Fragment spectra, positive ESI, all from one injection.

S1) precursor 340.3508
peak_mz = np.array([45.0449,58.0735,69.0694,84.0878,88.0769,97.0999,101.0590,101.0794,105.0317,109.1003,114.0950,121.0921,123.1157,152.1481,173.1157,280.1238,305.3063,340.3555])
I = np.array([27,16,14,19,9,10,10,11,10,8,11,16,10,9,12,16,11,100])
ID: Low-mass fragments fit 97.0999 C7H13+, 69.0694 C5H9+. tR 6199 s.

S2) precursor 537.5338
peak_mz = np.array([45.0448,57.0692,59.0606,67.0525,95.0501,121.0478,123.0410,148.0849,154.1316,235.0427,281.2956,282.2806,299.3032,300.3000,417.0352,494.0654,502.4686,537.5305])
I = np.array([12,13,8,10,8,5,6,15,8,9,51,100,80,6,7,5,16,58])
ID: [M+H]+ of C34H68N2O2; a weak lead is N-[2-(hexadecanoylamino)ethyl]hexadecanamide, CCCCCCCCCCCCCCCC(=O)NCCNC(=O)CCCCCCCCCCCCCCC or something close to it. Likely class: Fatty Acyls. Confidence 0.51. tR 6232 s.
Annotated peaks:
m/z 537.5305 C34H69N2O2+ precursor
m/z 299.3032 C18H39N2O+
m/z 282.2806 C18H36NO+
m/z 281.2956 C18H37N2+
m/z 95.0501 C6H7O+
m/z 59.0606 C2H7N2+
m/z 57.0692 C4H9+
Chance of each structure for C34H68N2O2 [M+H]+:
N-[2-(hexadecanoylamino)ethyl]hexadecanamide, CCCCCCCCCCCCCCCC(=O)NCCNC(=O)CCCCCCCCCCCCCCC 0.38
not listed 0.62

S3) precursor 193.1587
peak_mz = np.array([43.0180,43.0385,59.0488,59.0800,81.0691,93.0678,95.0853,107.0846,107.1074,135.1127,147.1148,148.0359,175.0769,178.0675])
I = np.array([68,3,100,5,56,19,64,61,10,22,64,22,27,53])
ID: Ion C13H21O+, likely [M+H]+ of C13H20O; structure open. Confidence 0.81. tR 6244 s.
Annotated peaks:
m/z 107.0846 C8H11+ (loss of C5H10O)
m/z 95.0853 C7H11+ (loss of C6H10O)
m/z 81.0691 C6H9+
m/z 59.0488 C3H7O+
m/z 43.0180 C2H3O+
Chance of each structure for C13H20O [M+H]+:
CC(=O)CCC1=C(C)C=CCC1(C)C 0.21
C=C1CCC2CC2C2C1CCC2(C)O 0.04
tetracyclo[6.3.2.01,8.02,5]tridecan-9-ol, OC1CCC23CCC12CCC1CCC13 0.03
not listed 0.72

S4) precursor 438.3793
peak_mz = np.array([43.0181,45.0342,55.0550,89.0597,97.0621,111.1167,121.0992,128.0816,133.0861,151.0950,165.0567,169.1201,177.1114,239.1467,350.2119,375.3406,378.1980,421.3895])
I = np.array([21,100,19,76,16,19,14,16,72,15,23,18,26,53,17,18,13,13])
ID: Ion formula probably C23H52NO6+. This spectrum alone may not be enough to confirm it. Confidence 0.52. tR 6245 s.
Annotated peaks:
m/z 111.1167 C8H15+
m/z 55.0550 C4H7+
m/z 45.0342 C2H5O+
m/z 43.0181 C2H3O+
Chance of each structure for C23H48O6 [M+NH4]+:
2-[2-[2-[2-(2-tridecoxyethoxy)ethoxy]ethoxy]ethoxy]ethanol, CCCCCCCCCCCCCOCCOCCOCCOCCOCCO 0.08
CCCCCCCCCCCC(C)OCCOCCOCCOCCOCCO (in silico) 0.05
not listed 0.87

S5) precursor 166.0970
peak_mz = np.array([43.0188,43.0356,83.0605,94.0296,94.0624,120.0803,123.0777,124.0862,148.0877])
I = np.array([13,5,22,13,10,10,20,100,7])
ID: Ion C8H12N3O+, likely [M+H]+ of C8H11N3O; structure open. Confidence 0.90. tR 6227 s.
Annotated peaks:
m/z 148.0877 C8H10N3+ (loss of H2O)
m/z 124.0862 C6H10N3+ (loss of C2H2O)
m/z 94.0296 C5H4NO+ (loss of C3H8N2)
m/z 83.0605 C4H7N2+ (loss of C4H5NO)
m/z 43.0188 C2H3O+
Chance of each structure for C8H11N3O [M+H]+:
N-(4,6-dimethylpyrimidin-2-yl)acetamide, CC(=O)Nc1nc(C)cc(C)n1 0.06
1-(4,6-dimethyl-1,3,5-triazin-2-yl)propan-2-one, CC(=O)Cc1nc(C)nc(C)n1 0.05
CC(=O)Nc1cnc(C)nc1C (in silico) 0.03
N-(2,5-dimethylpyrimidin-4-yl)acetamide, CC(=O)Nc1nc(C)ncc1C (in silico) 0.03
not listed 0.83

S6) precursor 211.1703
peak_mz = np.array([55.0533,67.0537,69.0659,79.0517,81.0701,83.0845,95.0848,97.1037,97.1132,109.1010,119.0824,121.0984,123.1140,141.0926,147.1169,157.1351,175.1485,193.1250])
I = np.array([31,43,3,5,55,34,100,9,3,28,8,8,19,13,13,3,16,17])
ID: Tentatively the lipid FA 13:1;O (C13H24O3, [M+H-H2O]+). Confidence 0.70. tR 6271 s.
Annotated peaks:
m/z 175.1485 C13H19+ (loss of 2 H2O)
m/z 147.1169 C11H15+ (loss of C2H8O2)
m/z 109.1010 C8H13+
m/z 95.0848 C7H11+
m/z 83.0845 C6H11+
m/z 81.0701 C6H9+
m/z 67.0537 C5H7+
m/z 55.0533 C4H7+

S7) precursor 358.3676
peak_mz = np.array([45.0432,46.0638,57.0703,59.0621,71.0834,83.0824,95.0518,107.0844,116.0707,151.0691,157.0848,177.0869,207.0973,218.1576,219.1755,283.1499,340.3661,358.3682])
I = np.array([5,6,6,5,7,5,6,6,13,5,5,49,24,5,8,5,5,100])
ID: Low-mass fragments fit 116.0707 C5H10NO2+, 57.0703 C4H9+. tR 6241 s.

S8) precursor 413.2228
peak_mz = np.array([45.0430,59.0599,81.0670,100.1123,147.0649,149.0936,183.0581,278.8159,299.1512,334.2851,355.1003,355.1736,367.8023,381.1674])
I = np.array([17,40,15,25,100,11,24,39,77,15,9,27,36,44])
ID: Low-mass fragments fit 100.1123 C6H14N+, 59.0599 C2H7N2+. tR 6168 s.

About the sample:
Sample origin: Homo sapiens
MS platform: 6545 Q-TOF LC/MS
Dose: 10 uL injection
Title: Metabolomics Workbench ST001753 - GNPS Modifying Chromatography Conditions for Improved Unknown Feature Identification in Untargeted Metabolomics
